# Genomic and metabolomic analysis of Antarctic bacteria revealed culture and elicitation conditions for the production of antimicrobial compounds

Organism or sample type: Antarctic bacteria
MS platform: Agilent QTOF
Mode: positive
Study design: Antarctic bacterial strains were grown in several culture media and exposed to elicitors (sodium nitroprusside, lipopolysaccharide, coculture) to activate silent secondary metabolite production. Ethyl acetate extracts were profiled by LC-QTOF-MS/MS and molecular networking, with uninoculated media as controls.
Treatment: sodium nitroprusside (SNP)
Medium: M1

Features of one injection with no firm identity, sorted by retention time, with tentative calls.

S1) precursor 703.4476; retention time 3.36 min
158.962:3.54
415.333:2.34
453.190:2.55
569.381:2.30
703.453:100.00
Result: Ion formula probably C42H64NaO7+. A better scan would help confirm this.

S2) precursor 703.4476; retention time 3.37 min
71.085:17.98 = C5H11+
85.062:3.39
149.130:5.38
154.126:4.97
192.104:9.00
213.092:9.41 = C14H13O2+
221.139:5.13
225.819:3.88
260.901:3.93
263.124:14.86
453.212:2.35
478.225:4.62
591.321:3.88
703.447:100.00 = C42H64NaO7+ precursor
Result: Ion C42H64NaO7+, likely [M+Na]+ of C42H64O7; structure open. A better scan would help confirm this. Estimated probability 0.76.
Candidates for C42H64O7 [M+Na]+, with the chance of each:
- 0.35 CCCCCCCCCCCCCCCCCC(=O)OCC(O)C1OC(c2ccc(C)c(C)c2)OC2COC(c3ccc(C)c(C)c3)OC21
- 0.65 something else

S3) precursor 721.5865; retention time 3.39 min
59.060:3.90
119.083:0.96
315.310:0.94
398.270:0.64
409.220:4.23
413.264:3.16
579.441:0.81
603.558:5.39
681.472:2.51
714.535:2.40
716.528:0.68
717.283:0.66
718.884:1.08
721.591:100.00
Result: Ion formula probably C51H77O2+. A better scan would help confirm this.

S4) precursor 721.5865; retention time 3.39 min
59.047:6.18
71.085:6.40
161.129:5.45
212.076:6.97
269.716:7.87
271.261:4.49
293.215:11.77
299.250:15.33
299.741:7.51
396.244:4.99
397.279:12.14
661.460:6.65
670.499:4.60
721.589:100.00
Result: Ion formula probably C51H77O2+. A better scan would help confirm this.

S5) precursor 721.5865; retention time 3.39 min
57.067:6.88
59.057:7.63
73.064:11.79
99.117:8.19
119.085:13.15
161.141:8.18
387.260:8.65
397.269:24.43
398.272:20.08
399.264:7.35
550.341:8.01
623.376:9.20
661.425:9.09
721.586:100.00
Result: Ion formula probably C51H77O2+. A better scan would help confirm this.

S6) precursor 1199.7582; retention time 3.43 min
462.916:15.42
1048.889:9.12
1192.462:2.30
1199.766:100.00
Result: Ion formula probably C73H108NaO12+. A better scan would help confirm this.

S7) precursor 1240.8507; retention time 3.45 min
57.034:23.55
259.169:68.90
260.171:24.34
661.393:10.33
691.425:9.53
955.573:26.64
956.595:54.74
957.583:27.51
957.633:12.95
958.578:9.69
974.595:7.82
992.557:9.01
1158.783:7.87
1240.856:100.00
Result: By mass alone: 57.034 C3H5O+. Formula: undetermined. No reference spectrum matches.

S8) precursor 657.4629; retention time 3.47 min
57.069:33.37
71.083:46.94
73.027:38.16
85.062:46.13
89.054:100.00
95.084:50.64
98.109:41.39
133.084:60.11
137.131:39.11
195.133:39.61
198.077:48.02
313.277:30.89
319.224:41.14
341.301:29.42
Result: By mass alone: 73.027 C3H5O2+, 57.069 C4H9+. Formula: undetermined. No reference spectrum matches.
